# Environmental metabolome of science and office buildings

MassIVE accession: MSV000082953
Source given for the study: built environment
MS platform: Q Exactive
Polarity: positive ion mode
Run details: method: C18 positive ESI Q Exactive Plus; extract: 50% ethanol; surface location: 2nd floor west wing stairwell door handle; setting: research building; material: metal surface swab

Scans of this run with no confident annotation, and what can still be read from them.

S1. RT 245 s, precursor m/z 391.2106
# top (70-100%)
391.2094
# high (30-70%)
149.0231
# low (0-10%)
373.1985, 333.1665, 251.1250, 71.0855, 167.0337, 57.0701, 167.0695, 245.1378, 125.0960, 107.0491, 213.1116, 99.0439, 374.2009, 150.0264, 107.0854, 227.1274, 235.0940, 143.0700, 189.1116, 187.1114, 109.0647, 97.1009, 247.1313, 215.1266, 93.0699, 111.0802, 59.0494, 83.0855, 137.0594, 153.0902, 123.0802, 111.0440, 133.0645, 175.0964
Tentative composition C20H32NaO6+.
Peaks: 57.0701: C4H9+ | 71.0855: C5H11+ | 99.0439: C5H7O2+ | 107.0491: C7H7O+ | 125.0960: C8H13O+ | 149.0231: C8H5O3+ | 167.0337: C8H7O4+ | 167.0695: C9H11O3+ | 213.1116: C11H17O4+ | 245.1378: C12H21O5+ | 251.1250: C12H20NaO4+ | 333.1665: C17H26NaO5+ (C3H6O lost) | 373.1985: C20H30NaO5+ (H2O lost) | 391.2094: C20H32NaO6+ (precursor)

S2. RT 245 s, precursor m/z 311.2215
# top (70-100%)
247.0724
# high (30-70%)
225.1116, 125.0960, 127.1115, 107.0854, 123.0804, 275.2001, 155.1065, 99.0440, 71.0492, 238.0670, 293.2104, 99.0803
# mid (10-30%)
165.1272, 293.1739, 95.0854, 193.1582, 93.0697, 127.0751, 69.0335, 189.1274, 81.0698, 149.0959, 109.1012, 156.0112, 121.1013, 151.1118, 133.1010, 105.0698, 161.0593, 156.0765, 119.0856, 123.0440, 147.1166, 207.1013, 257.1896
C18H31O4+; most likely C18H30O4 as [M+H]+. No structure assigned.
Peaks: 69.0335: C4H5O+ | 71.0492: C4H7O+ | 81.0698: C6H9+ | 93.0697: C7H9+ | 95.0854: C7H11+ | 99.0440: C5H7O2+ | 99.0803: C6H11O+ | 105.0698: C8H9+ | 107.0854: C8H11+ | 109.1012: C8H13+ | 119.0856: C9H11+ | 121.1013: C9H13+ | 123.0440: C7H7O2+ | 123.0804: C8H11O+ | 125.0960: C8H13O+ | 127.0751: C7H11O2+ | 127.1115: C8H15O+ | 133.1010: C10H13+ | 147.1166: C11H15+ | 149.0959: C10H13O+ | 151.1118: C10H15O+ | 155.1065: C9H15O2+ | 161.0593: C10H9O2+ | 165.1272: C11H17O+ | 193.1582: C13H21O+ | 225.1116: C12H17O4+ (C6H14 lost) | 257.1896: C18H25O+ (3 H2O lost) | 275.2001: C18H27O2+ (2 H2O lost) | 293.2104: C18H29O3+ (H2O lost)

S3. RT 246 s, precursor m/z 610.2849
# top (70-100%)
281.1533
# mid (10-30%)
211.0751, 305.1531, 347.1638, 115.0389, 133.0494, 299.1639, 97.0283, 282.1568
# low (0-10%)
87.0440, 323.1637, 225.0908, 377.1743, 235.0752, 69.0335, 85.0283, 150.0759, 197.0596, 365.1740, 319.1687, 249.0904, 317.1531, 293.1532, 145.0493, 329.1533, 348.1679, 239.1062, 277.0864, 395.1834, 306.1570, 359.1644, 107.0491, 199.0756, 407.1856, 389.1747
[M+NH4]+ of C30H40O12; a weak lead is Aceroside III, OCC1(O)COC(OCC2OC(OC3CCCCc4ccc(O)c(c4)Oc4ccc(cc4)CC3)C(O)C(O)C2O)C1O or something close to it.
Chance of each structure for C30H40O12 [M+NH4]+: Aceroside III, OCC1(O)COC(OCC2OC(OC3CCCCc4ccc(O)c(c4)Oc4ccc(cc4)CC3)C(O)C(O)C2O)C1O, p=0.34 | OCC1(O)COC(OCC2OC(OC3CCCCc4ccc(O)c(c4)Oc4cccc(c4)CC3)C(O)C(O)C2O)C1O, p=0.13 | something else, p=0.53
Peaks: 69.0335: C4H5O+ | 85.0283: C4H5O2+ | 87.0440: C4H7O2+ | 97.0283: C5H5O2+ | 115.0389: C5H7O3+ | 133.0494: C5H9O4+ | 150.0759: C5H12NO4+ | 197.0596: C13H9O2+ | 211.0751: C14H11O2+ | 225.0908: C15H13O2+ | 235.0752: C16H11O2+ | 281.1533: C19H21O2+ | 299.1639: C19H23O3+ | 305.1531: C21H21O2+ | 319.1687: C22H23O2+ | 323.1637: C21H23O3+
